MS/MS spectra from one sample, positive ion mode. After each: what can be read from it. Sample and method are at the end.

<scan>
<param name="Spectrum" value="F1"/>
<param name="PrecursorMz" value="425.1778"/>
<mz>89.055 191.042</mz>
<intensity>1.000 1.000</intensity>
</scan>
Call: Tentative composition C17H30KN4O6+. This ion alone may not settle the call. Estimated probability 0.50. Elutes at 3.9 min.
Assigned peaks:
  191.042 = C4H12KN2O4+

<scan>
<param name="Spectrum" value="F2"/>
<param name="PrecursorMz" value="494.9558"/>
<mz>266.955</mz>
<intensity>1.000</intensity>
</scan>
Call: Likely inorganic or metal-containing ion. Estimated probability 0.65. Elutes at 3.9 min.

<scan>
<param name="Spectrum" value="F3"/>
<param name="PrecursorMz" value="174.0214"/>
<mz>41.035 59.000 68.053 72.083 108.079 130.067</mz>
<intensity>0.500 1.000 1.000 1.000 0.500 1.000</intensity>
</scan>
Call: Composition C6H8NO3S+; not identified further. This ion alone may not settle the call. Much of the strong signal is not assigned to this ion. Elutes at 3.9 min.

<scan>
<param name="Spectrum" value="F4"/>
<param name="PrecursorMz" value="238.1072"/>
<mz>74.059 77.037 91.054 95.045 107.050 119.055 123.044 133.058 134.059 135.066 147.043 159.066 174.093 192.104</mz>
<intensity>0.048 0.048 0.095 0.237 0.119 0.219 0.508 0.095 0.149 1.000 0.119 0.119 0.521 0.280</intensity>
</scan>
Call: Likely formula C12H15NO4 ([M+H]+, ion C12H16NO4+). Estimated probability 0.86. Elutes at 3.9 min.
Assigned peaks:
  159.066 = C7H11O4+ (C5H5N lost)
  147.043 = C9H7O2+ (C3H9NO2 lost)
  135.066 = C5H11O4+
  134.059 = C8H8NO+
  123.044 = C7H7O2+
  107.050 = C7H7O+
  91.054 = C7H7+
  74.059 = C3H8NO+

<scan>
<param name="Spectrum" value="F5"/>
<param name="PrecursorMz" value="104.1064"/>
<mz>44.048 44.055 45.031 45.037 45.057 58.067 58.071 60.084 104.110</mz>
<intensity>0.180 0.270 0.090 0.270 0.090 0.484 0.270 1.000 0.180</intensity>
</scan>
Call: Composition C5H14NO+; not identified further. A better scan would help confirm this. Much of the strong signal is not assigned to this ion. Elutes at 3.9 min.

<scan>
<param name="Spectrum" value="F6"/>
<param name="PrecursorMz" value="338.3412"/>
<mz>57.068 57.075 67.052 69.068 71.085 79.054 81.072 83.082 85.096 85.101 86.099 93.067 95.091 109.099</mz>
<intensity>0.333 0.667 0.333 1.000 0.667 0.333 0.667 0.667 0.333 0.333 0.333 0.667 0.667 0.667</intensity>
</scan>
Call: Tentative composition C22H44NO+. Much of the strong signal is not assigned to this ion. Elutes at 3.9 min.

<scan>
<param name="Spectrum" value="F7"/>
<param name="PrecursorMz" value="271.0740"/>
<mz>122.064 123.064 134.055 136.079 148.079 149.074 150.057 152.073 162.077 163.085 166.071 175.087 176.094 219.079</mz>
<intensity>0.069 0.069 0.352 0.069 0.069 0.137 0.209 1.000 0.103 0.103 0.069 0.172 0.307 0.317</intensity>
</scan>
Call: Composition C11H15N2O4S+; not identified further. Elutes at 3.9 min.

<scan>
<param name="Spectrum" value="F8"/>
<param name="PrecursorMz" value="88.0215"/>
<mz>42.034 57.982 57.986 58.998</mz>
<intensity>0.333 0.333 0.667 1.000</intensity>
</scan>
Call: Tentative composition C3H6NS+. Possibly formed in the source. Much of the strong signal is not assigned to this ion. Elutes at 3.9 min.

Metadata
Species: Homo sapiens
Mass spectrometer: ABI Sciex 6600 TripleTOF
Sample: strain: PLC/PRF/5 (PLC) hepatocellular carcinoma cell line; genotype: circLARP2 knockout; material: Cultured cells; chromatography: HILIC; ACQUITY UPLC BEH Amide (100 x 2.1mm,1.7um)
Title: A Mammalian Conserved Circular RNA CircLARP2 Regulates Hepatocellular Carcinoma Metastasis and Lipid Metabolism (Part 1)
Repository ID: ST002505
